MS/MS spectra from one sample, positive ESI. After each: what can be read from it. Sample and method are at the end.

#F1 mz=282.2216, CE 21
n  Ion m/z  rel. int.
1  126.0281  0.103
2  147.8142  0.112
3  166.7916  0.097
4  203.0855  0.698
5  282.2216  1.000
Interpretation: Ion formula probably C20H28N+. Retention time: 28.1 min.

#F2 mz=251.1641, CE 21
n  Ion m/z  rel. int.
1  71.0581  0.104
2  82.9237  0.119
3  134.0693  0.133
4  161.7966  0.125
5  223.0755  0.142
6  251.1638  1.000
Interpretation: Ion formula probably C15H23O3+. Retention time: 28.1 min.

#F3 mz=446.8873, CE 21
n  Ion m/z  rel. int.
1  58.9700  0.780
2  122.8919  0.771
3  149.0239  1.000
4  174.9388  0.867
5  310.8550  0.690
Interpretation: Reads as inorganic or metal-containing ion. (p = 0.65) The spectrum may be mixed. Retention time: 28.0 min.

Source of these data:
Sample origin: Homo sapiens; human cytomegalovirus
MS platform: Thermo Orbitrap Exploris 240
Preparation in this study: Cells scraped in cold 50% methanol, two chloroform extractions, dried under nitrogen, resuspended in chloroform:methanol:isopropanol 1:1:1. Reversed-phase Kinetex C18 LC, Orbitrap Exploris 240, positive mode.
Method: positive mode, reversed phase C18
Material: cultured primary fibroblast cells
Strain: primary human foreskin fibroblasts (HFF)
Treatment: HCMV infection with vehicle (water)
Time: 72 hours post infection
Dataset: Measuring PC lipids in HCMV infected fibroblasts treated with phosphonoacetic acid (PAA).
